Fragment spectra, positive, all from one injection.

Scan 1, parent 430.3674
dominant (>50%): 430.3700 [C28H48NO2+ precursor]
major (20-50%): 273.2211 [C19H29O+], 255.2103 [C19H27+], 140.1075 [C8H14NO+]
minor (5-20%): 413.3078, 412.3188, 161.1326 [C12H17+], 145.1011 [C11H13+], 95.0853 [C7H11+], 90.9767
Result: Ion formula probably C28H48NO2+. RT = 305 s

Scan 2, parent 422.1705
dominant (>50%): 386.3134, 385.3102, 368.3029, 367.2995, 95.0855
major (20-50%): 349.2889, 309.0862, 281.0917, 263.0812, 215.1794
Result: Fragments with one fitting formula: 95.0855 C7H11+. RT = 313 s

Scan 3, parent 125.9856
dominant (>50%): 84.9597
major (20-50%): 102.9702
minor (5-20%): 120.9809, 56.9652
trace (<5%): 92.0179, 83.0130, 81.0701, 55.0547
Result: Likely calcium adduct ion: CaC3H4NO2+. RT = 308 s

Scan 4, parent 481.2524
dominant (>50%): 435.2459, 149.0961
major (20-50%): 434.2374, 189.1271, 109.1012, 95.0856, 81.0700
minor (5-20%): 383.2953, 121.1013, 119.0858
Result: Mass differences fit CH2O2 to 435.2459. Fragments with one fitting formula: 149.0961 C10H13O+, 121.1013 C9H13+, 119.0858 C9H11+, 109.1012 C8H13+, 95.0856 C7H11+, 81.0700 C6H9+. Tentative formulas, best first: C28H37N2O3S+ 0.45. RT = 328 s

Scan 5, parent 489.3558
dominant (>50%): 489.3577 [C30H49O5+ precursor]
minor (5-20%): 147.1168 [C11H15+], 119.0857 [C9H11+], 109.1009 [C8H13+], 107.0850 [C8H11+]
trace (<5%): 435.3246 [C30H43O2+], 128.0707, 95.0858 [C7H11+], 93.0699 [C7H9+], 81.0701 [C6H9+]
Result: Ion formula probably C30H49O5+. RT = 322 s

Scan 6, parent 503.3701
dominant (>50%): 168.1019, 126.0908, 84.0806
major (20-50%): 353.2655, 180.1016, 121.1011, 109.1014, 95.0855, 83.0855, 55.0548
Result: Fragments with one fitting formula: 121.1011 C9H13+, 109.1014 C8H13+, 95.0855 C7H11+, 84.0806 C5H10N+, 83.0855 C6H11+, 55.0548 C4H7+. RT = 306 s

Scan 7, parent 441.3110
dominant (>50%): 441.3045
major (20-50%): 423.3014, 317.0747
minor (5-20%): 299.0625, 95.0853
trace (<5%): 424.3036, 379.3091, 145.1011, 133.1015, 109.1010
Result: Mass differences fit H2O to 423.3014. Fragments with one fitting formula: 145.1011 C11H13+, 133.1015 C10H13+, 109.1010 C8H13+, 95.0853 C7H11+. RT = 320 s

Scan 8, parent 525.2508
dominant (>50%): 351.1624 [C19H27O4S+], 253.1949 [C19H25+]
major (20-50%): 157.1012 [C12H13+], 109.1012 [C8H13+], 108.0808, 99.0440 [C5H7O2+]
minor (5-20%): 159.1168 [C12H15+], 147.1167 [C11H15+], 133.1011 [C10H13+], 121.1010 [C9H13+]
Result: Ion C27H41O8S+, likely [M+H]+ of C27H40O8S; structure open. RT = 315 s.
Chance of each structure for C27H40O8S [M+H]+: CC1C2C(CC3C4CC=C5CC(OS(=O)(=O)O)CCC5(C)C4CCC32C)OC12CCC(C(=O)O)CO2 (in silico): 11% | CC1C2C(CC3C4CC=C5CC(OS(=O)(=O)O)CCC5(C)C4CCC32C)OC12CCC(C)(C(=O)O)O2 (in silico): 3% | something else: 86%

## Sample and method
Organism or sample type: Homo sapiens
MS platform: Q Exactive
Treatment: stored dry (no buffer)
Method: C18 RP UHPLC positive, Q Exactive
Material: stool
Study: Neurogerm Core buffer-stored samples.
